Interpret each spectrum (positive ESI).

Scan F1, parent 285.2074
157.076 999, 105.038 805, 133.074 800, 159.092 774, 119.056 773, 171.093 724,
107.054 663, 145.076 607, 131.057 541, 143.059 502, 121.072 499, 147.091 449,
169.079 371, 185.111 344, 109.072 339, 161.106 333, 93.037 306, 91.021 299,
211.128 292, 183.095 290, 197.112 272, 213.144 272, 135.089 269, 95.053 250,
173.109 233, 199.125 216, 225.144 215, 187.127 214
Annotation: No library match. No formula scored well. By mass alone: 157.076 C10H9N2+, 145.076 C9H9N2+. tR 212 s.

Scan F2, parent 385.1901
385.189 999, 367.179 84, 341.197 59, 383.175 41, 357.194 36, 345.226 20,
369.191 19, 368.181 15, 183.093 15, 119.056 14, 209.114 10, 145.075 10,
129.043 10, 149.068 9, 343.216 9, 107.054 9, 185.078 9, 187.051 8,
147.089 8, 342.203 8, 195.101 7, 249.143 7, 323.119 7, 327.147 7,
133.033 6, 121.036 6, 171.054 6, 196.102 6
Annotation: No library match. No formula scored well. Neutral losses: H2O to 367.179, CO to 357.194. tR 213 s.

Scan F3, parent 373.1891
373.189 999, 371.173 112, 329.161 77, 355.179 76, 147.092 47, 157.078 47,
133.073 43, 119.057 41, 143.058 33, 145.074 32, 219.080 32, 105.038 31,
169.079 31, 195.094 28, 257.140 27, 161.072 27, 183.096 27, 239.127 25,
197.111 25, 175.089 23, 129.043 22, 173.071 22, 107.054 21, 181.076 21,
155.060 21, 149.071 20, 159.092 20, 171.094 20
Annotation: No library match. Formula candidates: C17H30N2O5P+ (51% of fragment height). Neutral losses: H2O to 355.179. tR 213 s.

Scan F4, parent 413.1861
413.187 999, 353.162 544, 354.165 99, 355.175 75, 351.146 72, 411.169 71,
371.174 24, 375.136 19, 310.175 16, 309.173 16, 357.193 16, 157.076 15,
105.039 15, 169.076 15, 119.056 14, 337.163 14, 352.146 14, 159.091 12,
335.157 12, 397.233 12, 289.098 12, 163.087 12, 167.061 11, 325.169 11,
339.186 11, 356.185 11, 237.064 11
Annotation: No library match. No formula scored well. tR 213 s.

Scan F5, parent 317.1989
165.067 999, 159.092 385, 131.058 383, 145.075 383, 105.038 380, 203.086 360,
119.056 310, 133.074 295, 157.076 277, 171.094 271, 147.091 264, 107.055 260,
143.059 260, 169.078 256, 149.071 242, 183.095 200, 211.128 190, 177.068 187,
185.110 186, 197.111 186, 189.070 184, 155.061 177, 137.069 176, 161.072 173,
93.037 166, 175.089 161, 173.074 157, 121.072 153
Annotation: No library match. No formula scored well. By mass alone: 157.076 C10H9N2+. tR 214 s.

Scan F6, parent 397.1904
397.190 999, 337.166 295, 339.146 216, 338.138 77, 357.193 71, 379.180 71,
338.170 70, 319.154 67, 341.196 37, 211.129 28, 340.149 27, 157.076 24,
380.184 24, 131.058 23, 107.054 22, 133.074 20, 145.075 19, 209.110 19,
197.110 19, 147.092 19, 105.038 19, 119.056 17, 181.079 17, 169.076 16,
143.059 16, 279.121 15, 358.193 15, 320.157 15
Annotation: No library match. No formula scored well. Neutral losses: H2O to 379.180. By mass alone: 157.076 C10H9N2+. tR 215 s.

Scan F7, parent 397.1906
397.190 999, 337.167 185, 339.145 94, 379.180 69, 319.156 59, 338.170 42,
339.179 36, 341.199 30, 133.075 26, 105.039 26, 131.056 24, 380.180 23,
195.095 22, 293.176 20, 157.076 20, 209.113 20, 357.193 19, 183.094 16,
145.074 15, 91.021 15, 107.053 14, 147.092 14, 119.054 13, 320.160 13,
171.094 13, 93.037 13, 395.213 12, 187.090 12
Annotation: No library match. No formula scored well. Neutral losses: H2O to 379.180. By mass alone: 157.076 C10H9N2+. tR 216 s.

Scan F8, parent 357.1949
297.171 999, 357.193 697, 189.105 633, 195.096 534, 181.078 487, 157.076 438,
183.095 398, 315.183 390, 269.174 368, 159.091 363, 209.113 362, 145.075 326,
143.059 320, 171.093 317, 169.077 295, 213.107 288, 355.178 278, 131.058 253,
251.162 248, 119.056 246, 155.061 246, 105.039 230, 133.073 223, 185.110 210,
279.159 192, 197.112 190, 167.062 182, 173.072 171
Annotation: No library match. No formula scored well. Neutral losses: C2H2O to 315.183. By mass alone: 157.076 C10H9N2+. tR 216 s.

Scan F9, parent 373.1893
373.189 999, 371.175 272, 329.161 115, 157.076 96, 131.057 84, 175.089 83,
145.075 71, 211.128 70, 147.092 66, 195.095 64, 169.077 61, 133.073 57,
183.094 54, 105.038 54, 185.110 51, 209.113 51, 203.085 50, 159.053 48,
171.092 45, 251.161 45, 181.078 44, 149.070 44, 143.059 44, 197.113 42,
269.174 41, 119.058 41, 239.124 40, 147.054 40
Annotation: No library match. No formula scored well. By mass alone: 171.092 C11H11N2+, 157.076 C10H9N2+. tR 217 s.

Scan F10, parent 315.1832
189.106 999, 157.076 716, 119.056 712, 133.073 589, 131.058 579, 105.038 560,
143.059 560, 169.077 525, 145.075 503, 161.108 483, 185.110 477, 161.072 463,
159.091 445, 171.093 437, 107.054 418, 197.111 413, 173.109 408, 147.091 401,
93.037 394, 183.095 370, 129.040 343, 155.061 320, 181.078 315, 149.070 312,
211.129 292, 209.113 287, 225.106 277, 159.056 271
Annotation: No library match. No formula scored well. By mass alone: 157.076 C10H9N2+, 155.061 C10H7N2+. tR 217 s.

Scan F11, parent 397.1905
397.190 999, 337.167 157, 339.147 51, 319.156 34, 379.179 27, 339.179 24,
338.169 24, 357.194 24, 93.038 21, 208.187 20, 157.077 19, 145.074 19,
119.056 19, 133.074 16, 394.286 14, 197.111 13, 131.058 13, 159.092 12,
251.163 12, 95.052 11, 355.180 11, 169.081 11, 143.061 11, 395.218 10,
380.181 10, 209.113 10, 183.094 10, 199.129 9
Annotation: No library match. No formula scored well. Neutral losses: H2O to 379.179. tR 218 s.

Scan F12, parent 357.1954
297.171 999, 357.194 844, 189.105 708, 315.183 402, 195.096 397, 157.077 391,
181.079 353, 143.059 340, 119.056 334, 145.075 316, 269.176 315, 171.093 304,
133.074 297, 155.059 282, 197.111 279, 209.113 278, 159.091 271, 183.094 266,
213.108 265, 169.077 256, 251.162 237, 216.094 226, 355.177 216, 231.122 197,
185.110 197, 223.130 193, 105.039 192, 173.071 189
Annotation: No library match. No formula scored well. tR 218 s.

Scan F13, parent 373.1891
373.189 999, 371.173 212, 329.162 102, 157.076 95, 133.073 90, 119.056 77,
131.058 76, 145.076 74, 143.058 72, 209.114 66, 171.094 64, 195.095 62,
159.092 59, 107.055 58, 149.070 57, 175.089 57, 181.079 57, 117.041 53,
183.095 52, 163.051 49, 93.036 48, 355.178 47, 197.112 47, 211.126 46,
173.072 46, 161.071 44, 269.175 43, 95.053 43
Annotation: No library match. Formula candidates: C17H30N2O5P+ (59% of fragment height). Neutral losses: H2O to 355.178. By mass alone: 157.076 C10H9N2+, 145.076 C9H9N2+. tR 219 s.

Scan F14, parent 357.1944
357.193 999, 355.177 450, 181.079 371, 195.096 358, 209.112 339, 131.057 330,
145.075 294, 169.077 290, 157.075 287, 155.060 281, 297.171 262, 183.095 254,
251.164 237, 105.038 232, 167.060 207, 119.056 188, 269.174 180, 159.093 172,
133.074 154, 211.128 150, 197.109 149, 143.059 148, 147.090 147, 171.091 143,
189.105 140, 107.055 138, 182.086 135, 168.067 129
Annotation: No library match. No formula scored well. By mass alone: 171.091 C11H11N2+, 157.075 C10H9N2+. tR 220 s.

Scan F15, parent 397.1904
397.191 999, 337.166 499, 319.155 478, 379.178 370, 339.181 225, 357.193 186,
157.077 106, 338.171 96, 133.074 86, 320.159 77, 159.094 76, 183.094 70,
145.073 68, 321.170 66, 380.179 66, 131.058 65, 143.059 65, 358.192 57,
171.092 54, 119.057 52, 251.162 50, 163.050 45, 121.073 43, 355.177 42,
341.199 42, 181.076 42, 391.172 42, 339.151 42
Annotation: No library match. No formula scored well. Neutral losses: H2O to 379.178. By mass alone: 171.092 C11H11N2+. tR 220 s.

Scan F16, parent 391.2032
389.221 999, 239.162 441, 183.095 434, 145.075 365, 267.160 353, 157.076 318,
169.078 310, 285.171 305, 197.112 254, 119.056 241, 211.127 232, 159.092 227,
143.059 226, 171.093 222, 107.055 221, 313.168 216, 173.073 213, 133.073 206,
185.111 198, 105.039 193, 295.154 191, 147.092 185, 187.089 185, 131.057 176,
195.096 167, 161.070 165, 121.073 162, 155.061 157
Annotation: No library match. No formula scored well. By mass alone: 157.076 C10H9N2+. tR 221 s.

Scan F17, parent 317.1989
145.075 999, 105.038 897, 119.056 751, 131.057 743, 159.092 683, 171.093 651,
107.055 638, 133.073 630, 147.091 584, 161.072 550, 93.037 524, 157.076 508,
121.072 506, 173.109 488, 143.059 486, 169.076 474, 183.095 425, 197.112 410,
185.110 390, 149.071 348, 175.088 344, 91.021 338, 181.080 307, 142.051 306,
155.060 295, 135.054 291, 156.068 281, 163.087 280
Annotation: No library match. No formula scored well. By mass alone: 169.076 C11H9N2+, 157.076 C10H9N2+. tR 222 s.

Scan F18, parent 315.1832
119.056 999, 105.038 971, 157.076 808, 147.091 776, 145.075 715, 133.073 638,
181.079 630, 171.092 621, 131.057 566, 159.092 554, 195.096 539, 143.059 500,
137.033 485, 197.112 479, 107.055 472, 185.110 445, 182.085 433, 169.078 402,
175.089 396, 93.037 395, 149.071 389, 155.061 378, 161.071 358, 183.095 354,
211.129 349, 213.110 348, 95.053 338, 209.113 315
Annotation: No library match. No formula scored well. By mass alone: 157.076 C10H9N2+. tR 223 s.

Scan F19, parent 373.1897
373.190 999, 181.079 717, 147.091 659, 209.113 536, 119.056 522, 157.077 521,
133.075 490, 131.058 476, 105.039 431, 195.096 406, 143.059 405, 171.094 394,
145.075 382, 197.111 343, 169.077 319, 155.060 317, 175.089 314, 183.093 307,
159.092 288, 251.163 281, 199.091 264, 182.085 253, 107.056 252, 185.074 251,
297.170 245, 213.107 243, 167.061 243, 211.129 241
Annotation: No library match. No formula scored well. tR 223 s.

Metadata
Sample origin: Sarcophyton glaucum
MS platform: maXis
Study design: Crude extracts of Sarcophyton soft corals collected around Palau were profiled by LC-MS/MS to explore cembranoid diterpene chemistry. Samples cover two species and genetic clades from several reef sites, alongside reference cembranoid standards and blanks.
Material: soft coral crude extract
Method: C18 reverse phase, ESI positive, maXis
Strain: S. glaucum clade F
Extract: dichloromethane-methanol (1:1)
Latitude and longitude as deposited: 7.27 N, 134.53 E
Setting: Short Drop-Off
Project: Sarcophyton coral samples from Palau
MassIVE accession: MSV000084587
